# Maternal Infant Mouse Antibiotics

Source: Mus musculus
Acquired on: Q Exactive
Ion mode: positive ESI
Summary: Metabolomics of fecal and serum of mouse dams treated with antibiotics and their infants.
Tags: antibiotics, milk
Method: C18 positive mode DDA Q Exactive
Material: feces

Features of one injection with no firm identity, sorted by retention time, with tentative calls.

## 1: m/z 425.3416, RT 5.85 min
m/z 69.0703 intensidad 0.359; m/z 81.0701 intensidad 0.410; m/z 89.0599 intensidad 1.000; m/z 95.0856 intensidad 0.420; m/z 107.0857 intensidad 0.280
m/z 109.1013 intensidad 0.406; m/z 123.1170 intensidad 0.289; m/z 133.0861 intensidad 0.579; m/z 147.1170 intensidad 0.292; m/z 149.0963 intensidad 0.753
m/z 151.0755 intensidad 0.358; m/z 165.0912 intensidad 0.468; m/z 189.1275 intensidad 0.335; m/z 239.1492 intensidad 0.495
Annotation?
[M+H]+ of C29H44O2; a weak lead is alpha-Tocotrienol, CC(C)=CCCC(C)=CCCC(C)=CCCC1(C)CCc2c(C)c(O)c(C)c(C)c2O1 or something close to it.
Fragment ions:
  189.1275 C13H17O+
  165.0912 C10H13O2+
  151.0755 C9H11O2+
  149.0963 C10H13O+
  147.1170 C11H15+
  123.1170 C9H15+
  109.1013 C8H13+
  107.0857 C8H11+
  95.0856 C7H11+
  81.0701 C6H9+
  69.0703 C5H9+
Ranked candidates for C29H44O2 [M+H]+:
  0.42 alpha-Tocotrienol, CC(C)=CCCC(C)=CCCC(C)=CCCC1(C)CCc2c(C)c(O)c(C)c(C)c2O1
  0.07 C=C(CCC=C(C)CCC=C(C)CCC=C(C)C)CCc1c(C)c(O)c(C)c(C)c1O
  0.51 other

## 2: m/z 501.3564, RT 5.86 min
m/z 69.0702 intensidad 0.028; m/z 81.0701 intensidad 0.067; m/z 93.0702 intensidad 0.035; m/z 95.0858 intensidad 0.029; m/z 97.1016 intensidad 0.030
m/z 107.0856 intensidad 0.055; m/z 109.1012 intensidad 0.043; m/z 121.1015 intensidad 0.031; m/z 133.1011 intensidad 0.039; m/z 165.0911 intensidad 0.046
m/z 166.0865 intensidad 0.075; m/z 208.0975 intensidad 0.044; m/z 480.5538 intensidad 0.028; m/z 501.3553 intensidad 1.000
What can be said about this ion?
C29H50NaO5+; most likely C29H50O5 as [M+Na]+. No structure assigned. Class: Prenol lipids. Another ion of the same compound would help confirm this.
Fragment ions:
  501.3553 precursor
  165.0911 C10H13O2+
  133.1011 C10H13+
  109.1012 C8H13+
  107.0856 C8H11+
  97.1016 C7H13+
  95.0858 C7H11+
  93.0702 C7H9+
  81.0701 C6H9+
  69.0702 C5H9+

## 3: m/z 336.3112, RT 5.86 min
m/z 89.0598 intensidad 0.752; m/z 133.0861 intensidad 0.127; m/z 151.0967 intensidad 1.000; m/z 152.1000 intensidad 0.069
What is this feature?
Likely Triethylene Glycol Monododecyl Ether, CCCCCCCCCCCCOCCOCCOCCO or a close isomer (C18H38O4, [M+NH4]+). Class: Organooxygen compounds.
Fragment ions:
  151.0967 C6H15O4+
Ranked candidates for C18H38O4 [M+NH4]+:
  0.78 Triethylene Glycol Monododecyl Ether, CCCCCCCCCCCCOCCOCCOCCO
  0.05 2-[2-(2-dodecan-2-yloxyethoxy)ethoxy]ethanol, CCCCCCCCCCC(C)OCCOCCOCCO
  0.04 2-[2-(2-dodecan-3-yloxyethoxy)ethoxy]ethanol, CCCCCCCCCC(CC)OCCOCCOCCO
  0.13 other
